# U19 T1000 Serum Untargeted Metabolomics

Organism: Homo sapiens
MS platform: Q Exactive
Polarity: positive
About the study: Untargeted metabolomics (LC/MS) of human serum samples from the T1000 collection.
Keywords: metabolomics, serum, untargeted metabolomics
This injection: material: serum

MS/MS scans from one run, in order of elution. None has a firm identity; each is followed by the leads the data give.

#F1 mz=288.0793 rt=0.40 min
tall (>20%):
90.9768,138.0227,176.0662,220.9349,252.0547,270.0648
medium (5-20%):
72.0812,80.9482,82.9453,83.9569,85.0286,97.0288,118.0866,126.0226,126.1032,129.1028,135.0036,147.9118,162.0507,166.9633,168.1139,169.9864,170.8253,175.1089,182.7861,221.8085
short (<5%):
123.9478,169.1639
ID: Low-mass fragments fit 97.0288 C5H5O2+, 85.0286 C4H5O2+, 72.0812 C4H10N+. Formula: undetermined. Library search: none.

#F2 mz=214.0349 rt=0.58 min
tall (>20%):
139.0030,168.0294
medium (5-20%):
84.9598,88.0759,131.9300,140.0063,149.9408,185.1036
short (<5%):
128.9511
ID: Tentatively 5-((carboxymethyl)-carbamoyl)furan-2-carboxylic acid, O=C(O)CNC(=O)c1ccc(C(=O)O)o1 (C8H7NO6, [M+H]+). Likely class: Carboxylic acids and derivatives. Confidence 0.68.
Assigned peaks: m/z 168.0294 C7H6NO4+ (loss of CH2O2)
Possible structures for C8H7NO6 [M+H]+ (probability): 5-((carboxymethyl)-carbamoyl)furan-2-carboxylic acid, O=C(O)CNC(=O)c1ccc(C(=O)O)o1: 0.68; not listed: 0.32

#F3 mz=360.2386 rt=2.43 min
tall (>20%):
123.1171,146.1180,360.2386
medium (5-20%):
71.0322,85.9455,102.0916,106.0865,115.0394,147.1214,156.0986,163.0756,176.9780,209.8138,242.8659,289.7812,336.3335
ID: Likely formula C18H33NO6 ([M+H]+, ion C18H34NO6+). A better scan would help confirm this. Confidence 0.92.
Assigned peaks: m/z 360.2386 C18H34NO6+ (precursor); m/z 163.0756 C10H11O2+; m/z 146.1180 C7H16NO2+; m/z 123.1171 C9H15+; m/z 115.0394 C5H7O3+; m/z 106.0865 C4H12NO2+; m/z 102.0916 C5H12NO+

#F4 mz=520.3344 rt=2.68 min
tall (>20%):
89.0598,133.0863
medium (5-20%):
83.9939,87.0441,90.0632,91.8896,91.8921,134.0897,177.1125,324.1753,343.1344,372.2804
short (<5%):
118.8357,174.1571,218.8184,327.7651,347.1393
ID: Tentatively undecaethylene glycol, OCCOCCOCCOCCOCCOCCOCCOCCOCCOCCOCCO (C22H46O12, [M+NH4]+). Likely class: Organooxygen compounds. A better scan would help confirm this. Confidence 0.60.
Assigned peaks: m/z 177.1125 C8H17O4+; m/z 133.0863 C6H13O3+; m/z 89.0598 C4H9O2+; m/z 87.0441 C4H7O2+
Possible structures for C22H46O12 [M+NH4]+ (probability): undecaethylene glycol, OCCOCCOCCOCCOCCOCCOCCOCCOCCOCCOCCO: 0.60; not listed: 0.40

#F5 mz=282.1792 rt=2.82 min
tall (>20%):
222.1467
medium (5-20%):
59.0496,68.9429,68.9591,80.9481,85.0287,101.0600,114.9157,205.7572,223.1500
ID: Low-mass fragments fit 101.0600 C5H9O2+, 85.0287 C4H5O2+, 59.0496 C3H7O+. Formula: undetermined. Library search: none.

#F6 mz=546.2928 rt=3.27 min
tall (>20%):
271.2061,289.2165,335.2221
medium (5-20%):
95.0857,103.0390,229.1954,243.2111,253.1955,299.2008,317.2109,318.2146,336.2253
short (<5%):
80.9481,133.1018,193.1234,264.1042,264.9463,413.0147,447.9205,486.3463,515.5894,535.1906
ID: Likely formula C26H40O11 ([M+NH4]+, ion C26H44NO11+). Confidence 0.81.
Assigned peaks: m/z 335.2221 C20H31O4+; m/z 317.2109 C20H29O3+; m/z 299.2008 C20H27O2+; m/z 289.2165 C19H29O2+; m/z 271.2061 C19H27O+; m/z 253.1955 C19H25+; m/z 243.2111 C18H27+; m/z 229.1954 C17H25+; m/z 193.1234 C12H17O2+; m/z 133.1018 C10H13+; m/z 103.0390 C4H7O3+; m/z 95.0857 C7H11+

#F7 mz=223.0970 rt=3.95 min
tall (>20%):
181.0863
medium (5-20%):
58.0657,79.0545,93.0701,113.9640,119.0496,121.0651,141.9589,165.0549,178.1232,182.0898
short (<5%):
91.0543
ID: Ion formula C12H15O4+; adduct and structure open. Confidence 1.00.
Assigned peaks: m/z 181.0863 C10H13O3+ (loss of C2H2O); m/z 165.0549 C9H9O3+ (loss of C3H6O); m/z 121.0651 C8H9O+; m/z 119.0496 C8H7O+; m/z 93.0701 C7H9+; m/z 91.0543 C7H7+; m/z 79.0545 C6H7+
Possible structures for C12H16O5 [M+H-H2O]+ (probability): CMPF, CCCc1oc(CCC(=O)O)c(C(=O)O)c1C: 0.30; not listed: 0.70

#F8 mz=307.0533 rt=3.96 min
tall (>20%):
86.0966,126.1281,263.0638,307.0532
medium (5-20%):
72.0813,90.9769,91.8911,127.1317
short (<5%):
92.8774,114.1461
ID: Precursor loses CO2 to 263.0638. Low-mass fragments fit 86.0966 C5H12N+, 72.0813 C4H10N+. Possible markers: 86.0966 (leucine or isoleucine immonium). Formula: undetermined. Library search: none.

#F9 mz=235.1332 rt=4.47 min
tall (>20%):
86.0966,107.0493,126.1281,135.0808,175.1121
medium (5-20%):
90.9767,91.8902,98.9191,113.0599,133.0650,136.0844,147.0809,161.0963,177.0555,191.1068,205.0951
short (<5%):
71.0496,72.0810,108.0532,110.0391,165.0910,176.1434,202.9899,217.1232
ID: Precursor loses C2H4O2 to 175.1121. Low-mass fragments fit 135.0808 C9H11O+, 126.1281 C8H16N+, 113.0599 C6H9O2+, 107.0493 C7H7O+, 86.0966 C5H12N+. Possible markers: 86.0966 (leucine or isoleucine immonium). Formula: undetermined. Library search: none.

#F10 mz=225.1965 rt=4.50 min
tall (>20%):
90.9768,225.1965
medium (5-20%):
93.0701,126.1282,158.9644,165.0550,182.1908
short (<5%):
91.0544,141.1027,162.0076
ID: Ion formula C13H25N2O+; adduct and structure open. A better scan would help confirm this. Much of the strong signal is not assigned to this ion.

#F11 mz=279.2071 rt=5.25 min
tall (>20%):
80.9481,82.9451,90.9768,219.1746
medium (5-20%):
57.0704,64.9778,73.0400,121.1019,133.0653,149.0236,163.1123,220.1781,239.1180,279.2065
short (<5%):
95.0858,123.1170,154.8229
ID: Ion formula C16H27N2O2+; adduct and structure open. A better scan would help confirm this. Much of the strong signal is not assigned to this ion.

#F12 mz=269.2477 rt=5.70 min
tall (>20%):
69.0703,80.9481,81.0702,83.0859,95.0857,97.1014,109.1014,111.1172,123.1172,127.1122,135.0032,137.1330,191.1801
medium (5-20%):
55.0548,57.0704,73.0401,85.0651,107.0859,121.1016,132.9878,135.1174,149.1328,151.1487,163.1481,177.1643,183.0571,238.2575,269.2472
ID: Likely formula C17H32O2 ([M+H]+, ion C17H33O2+). Confidence 0.85.
Assigned peaks: m/z 269.2472 C17H33O2+ (precursor); m/z 191.1801 C14H23+ (loss of C3H10O2); m/z 151.1487 C11H19+; m/z 137.1330 C10H17+; m/z 135.1174 C10H15+; m/z 127.1122 C8H15O+; m/z 123.1172 C9H15+; m/z 121.1016 C9H13+; m/z 111.1172 C8H15+; m/z 109.1014 C8H13+; m/z 107.0859 C8H11+; m/z 97.1014 C7H13+; m/z 95.0857 C7H11+; m/z 85.0651 C5H9O+; m/z 83.0859 C6H11+; m/z 81.0702 C6H9+; m/z 69.0703 C5H9+; m/z 57.0704 C4H9+; m/z 55.0548 C4H7+
Possible structures for C17H32O2 [M+H]+ (probability): CC(O)CC1C(C)(O)CCC2C(C)(C)CCCC21C: 0.16; not listed: 0.84

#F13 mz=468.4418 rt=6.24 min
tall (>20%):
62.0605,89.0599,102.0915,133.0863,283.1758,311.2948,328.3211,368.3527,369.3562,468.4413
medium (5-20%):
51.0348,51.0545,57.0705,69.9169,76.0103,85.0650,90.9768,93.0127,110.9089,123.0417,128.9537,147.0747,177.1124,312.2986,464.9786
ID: Tentatively CCCCCCCCCCCCCCCCCC(=O)OCCN1C(C)(C)CC(O)CC1(C)C or a related isomer (C29H57NO3, [M+H]+). Likely class: Fatty Acyls. Confidence 0.51.
Assigned peaks: m/z 468.4413 C29H58NO3+ (precursor); m/z 368.3527 C23H46NO2+; m/z 328.3211 C20H42NO2+; m/z 311.2948 C20H39O2+; m/z 102.0915 C5H12NO+; m/z 85.0650 C5H9O+; m/z 62.0605 C2H8NO+; m/z 57.0705 C4H9+
Possible structures for C29H57NO3 [M+H]+ (probability): CCCCCCCCCCCCCCCCCC(=O)OCCN1C(C)(C)CC(O)CC1(C)C: 0.39; not listed: 0.61

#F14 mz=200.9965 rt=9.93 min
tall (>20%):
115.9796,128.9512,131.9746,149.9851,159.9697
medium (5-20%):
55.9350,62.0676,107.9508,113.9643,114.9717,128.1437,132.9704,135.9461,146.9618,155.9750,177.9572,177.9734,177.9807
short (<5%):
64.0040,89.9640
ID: Reads as inorganic or metal-containing ion. Confidence 0.80.
